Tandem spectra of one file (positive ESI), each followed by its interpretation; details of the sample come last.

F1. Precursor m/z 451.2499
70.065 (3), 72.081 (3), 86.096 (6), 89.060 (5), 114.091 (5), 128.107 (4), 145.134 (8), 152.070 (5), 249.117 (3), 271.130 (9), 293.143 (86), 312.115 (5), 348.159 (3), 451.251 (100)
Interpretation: Ion formula probably C19H40NaO10+. This ion alone may not settle the call. RT 3.0 min.

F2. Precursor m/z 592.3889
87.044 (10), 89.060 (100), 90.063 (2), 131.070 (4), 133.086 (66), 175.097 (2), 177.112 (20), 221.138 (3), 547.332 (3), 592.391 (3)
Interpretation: Ion C26H58NO13+, likely [M+NH4]+ of C26H54O13; structure open. Class: Organooxygen compounds. RT 3.0 min.
Chance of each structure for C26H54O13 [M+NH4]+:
  CCOCCOCCOCCOCCOCCOCCOCCOCCOCCOCCOCCOCCO 43%
  OCCOCCOCCOCCOCCOCCCCOCCOCCOCCOCCOCCOCCO 5%
  other 52%
Peaks:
  592.391: C26H58NO13+ precursor
  177.112: C8H17O4+
  89.060: C4H9O2+
  87.044: C4H7O2+

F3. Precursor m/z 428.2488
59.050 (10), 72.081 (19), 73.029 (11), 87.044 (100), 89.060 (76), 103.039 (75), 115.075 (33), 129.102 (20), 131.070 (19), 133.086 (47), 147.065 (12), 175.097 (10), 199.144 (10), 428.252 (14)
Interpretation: Ion C18H38NO10+, likely [M+NH4]+ of C18H34O10; structure open. RT 3.0 min.
Chance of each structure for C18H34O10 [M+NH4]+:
  O=C1COCCOCCOCCOCCOCCOCCOCCOCCO1 (in silico) 19%
  other 81%
Peaks:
  428.252: C18H38NO10+ precursor
  175.097: C8H15O4+
  147.065: C6H11O4+
  131.070: C6H11O3+
  115.075: C6H11O2+
  103.039: C4H7O3+
  89.060: C4H9O2+
  87.044: C4H7O2+
  73.029: C3H5O2+
  59.050: C3H7O+

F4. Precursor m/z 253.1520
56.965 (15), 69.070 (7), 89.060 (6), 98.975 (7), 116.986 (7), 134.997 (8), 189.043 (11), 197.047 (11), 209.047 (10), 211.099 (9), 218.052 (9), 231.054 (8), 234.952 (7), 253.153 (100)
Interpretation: The ion is C11H22N2NaO3+. This ion alone may not settle the call. RT 3.0 min.

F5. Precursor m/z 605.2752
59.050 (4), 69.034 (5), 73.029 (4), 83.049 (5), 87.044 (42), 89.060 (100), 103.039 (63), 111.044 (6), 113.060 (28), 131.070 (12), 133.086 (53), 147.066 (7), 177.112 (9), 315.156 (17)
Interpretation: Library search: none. Candidate ion formulas, none certain: C23H45N2O16+ (97% of fragment height). Under C23H45N2O16+: fragments: 315.156 C14H23N2O6+, 177.112 C8H17O4+, 147.066 C6H11O4+, 131.070 C6H11O3+, 113.060 C6H9O2+, 111.044 C6H7O2+, 103.039 C4H7O3+, 89.060 C4H9O2+, 87.044 C4H7O2+, 83.049 C5H7O+, 73.029 C3H5O2+, 69.034 C4H5O+, 59.050 C3H7O+. RT 3.0 min.

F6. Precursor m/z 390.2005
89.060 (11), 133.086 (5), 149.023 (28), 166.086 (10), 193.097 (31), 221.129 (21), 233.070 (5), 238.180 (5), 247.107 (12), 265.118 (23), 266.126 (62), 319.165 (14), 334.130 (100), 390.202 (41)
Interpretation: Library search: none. No formula scored well. Fragments with one fitting formula: 89.060 C4H9O2+. RT 3.1 min.

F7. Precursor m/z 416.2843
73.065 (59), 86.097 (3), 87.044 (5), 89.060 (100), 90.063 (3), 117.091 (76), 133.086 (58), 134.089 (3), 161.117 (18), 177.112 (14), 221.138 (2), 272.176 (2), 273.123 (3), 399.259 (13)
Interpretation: [M+NH4]+ of C18H38O9, probably 3,6,9,12,15,18,21,24-octaoxahexacosan-1-ol, CCOCCOCCOCCOCCOCCOCCOCCOCCO. Class: Organooxygen compounds. RT 3.1 min.
Chance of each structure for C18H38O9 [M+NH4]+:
  3,6,9,12,15,18,21,24-octaoxahexacosan-1-ol, CCOCCOCCOCCOCCOCCOCCOCCOCCO 74%
  other 26%
Peaks:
  399.259: C18H39O9+ (NH3 lost)
  177.112: C8H17O4+
  161.117: C8H17O3+
  117.091: C6H13O2+
  89.060: C4H9O2+
  87.044: C4H7O2+
  73.065: C4H9O+

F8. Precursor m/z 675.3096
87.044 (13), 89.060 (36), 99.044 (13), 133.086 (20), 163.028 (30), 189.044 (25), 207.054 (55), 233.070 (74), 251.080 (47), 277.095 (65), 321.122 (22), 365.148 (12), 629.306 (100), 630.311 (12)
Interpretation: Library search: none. No formula scored well. Neutral losses: CH2O2 to 629.306. Fragments with one fitting formula: 99.044 C5H7O2+, 89.060 C4H9O2+, 87.044 C4H7O2+. Commonly read as 89.060 (polyethylene glycol unit), though other structures fit. RT 3.1 min.

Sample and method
Sample origin: Homo sapiens
MS platform: Q Exactive
Study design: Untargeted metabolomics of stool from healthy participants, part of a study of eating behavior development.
Sample: method: C18 RP-UHPLC, Q Exactive, positive mode; material: stool; extract: ethanol-water (9:1); clinical group: healthy
Data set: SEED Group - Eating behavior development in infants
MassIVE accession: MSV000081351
